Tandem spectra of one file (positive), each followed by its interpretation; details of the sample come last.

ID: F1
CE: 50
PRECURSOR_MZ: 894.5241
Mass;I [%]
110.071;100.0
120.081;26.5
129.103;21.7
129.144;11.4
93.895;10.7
By mass alone: 120.081 C8H10N+, 110.071 C5H8N3+. Often a marker: 120.081 (phenylalanine immonium), 110.071 (histidine immonium); isomers are possible. Formula: undetermined. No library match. The spectrum may be mixed. RT = 853 s

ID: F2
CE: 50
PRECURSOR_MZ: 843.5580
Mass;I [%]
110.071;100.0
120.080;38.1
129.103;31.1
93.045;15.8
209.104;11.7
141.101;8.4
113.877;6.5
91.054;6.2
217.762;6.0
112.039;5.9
By mass alone: 129.103 C6H13N2O+, 120.080 C8H10N+, 110.071 C5H8N3+, 93.045 C5H5N2+, 91.054 C7H7+. Often a marker: 120.080 (phenylalanine immonium), 110.071 (histidine immonium); isomers are possible. Formula: undetermined. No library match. The spectrum may be mixed. RT = 855 s

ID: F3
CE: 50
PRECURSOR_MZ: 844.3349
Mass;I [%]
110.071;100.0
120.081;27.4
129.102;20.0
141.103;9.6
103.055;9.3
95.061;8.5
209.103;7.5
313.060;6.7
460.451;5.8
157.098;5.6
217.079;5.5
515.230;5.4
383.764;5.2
By mass alone: 129.102 C6H13N2O+, 120.081 C8H10N+, 110.071 C5H8N3+, 103.055 C8H7+, 95.061 C5H7N2+. Often a marker: 120.081 (phenylalanine immonium), 110.071 (histidine immonium); isomers are possible. Formula: undetermined. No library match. RT = 860 s

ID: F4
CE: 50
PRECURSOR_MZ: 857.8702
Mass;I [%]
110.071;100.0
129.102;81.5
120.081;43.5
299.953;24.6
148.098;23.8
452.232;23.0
By mass alone: 129.102 C6H13N2O+, 120.081 C8H10N+, 110.071 C5H8N3+. Often a marker: 120.081 (phenylalanine immonium), 110.071 (histidine immonium); isomers are possible. Formula: undetermined. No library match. The spectrum may be mixed. RT = 877 s

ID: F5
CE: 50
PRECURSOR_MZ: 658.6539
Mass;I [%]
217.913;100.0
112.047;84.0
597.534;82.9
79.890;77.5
Likely inorganic or metal-containing ion. RT = 879 s

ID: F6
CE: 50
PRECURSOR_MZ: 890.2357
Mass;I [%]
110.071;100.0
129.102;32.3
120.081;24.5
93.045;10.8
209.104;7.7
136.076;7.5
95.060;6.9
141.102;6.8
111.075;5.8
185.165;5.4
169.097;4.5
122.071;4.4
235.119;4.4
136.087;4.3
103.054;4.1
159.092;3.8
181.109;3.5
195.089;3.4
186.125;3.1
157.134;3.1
By mass alone: 141.102 C7H13N2O+, 136.076 C8H10NO+, 129.102 C6H13N2O+, 120.081 C8H10N+, 110.071 C5H8N3+, 95.060 C5H7N2+, 93.045 C5H5N2+. Often a marker: 120.081 (phenylalanine immonium), 110.071 (histidine immonium); isomers are possible. Formula: undetermined. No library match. The spectrum may be mixed. RT = 882 s

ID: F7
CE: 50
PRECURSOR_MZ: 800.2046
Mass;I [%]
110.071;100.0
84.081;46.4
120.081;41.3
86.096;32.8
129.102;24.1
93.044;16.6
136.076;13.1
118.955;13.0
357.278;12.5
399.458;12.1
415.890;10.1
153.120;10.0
By mass alone: 136.076 C8H10NO+, 129.102 C6H13N2O+, 120.081 C8H10N+, 110.071 C5H8N3+, 93.044 C5H5N2+, 86.096 C5H12N+, 84.081 C5H10N+. Often a marker: 120.081 (phenylalanine immonium), 110.071 (histidine immonium), 86.096 (leucine or isoleucine immonium); isomers are possible. Formula: undetermined. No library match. The spectrum may be mixed. RT = 887 s

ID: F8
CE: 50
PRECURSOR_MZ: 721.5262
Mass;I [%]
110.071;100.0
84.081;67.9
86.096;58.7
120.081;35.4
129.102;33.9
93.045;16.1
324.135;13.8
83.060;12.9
By mass alone: 129.102 C6H13N2O+, 120.081 C8H10N+, 110.071 C5H8N3+, 93.045 C5H5N2+, 86.096 C5H12N+, 84.081 C5H10N+, 83.060 C4H7N2+. Often a marker: 120.081 (phenylalanine immonium), 110.071 (histidine immonium), 86.096 (leucine or isoleucine immonium); isomers are possible. Formula: undetermined. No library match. The spectrum may be mixed. RT = 897 s

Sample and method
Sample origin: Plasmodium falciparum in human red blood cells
Acquired on: Thermo Orbitrap Exploris 240
Sample: strain: PfD7-GFP; health: infected; material: red blood cells; dose: 41 µM; time: 12 h; chromatography: HILIC; Atlantis Premier BEH Z-HILIC (100 x 2.1mm, 1.7um)
Title: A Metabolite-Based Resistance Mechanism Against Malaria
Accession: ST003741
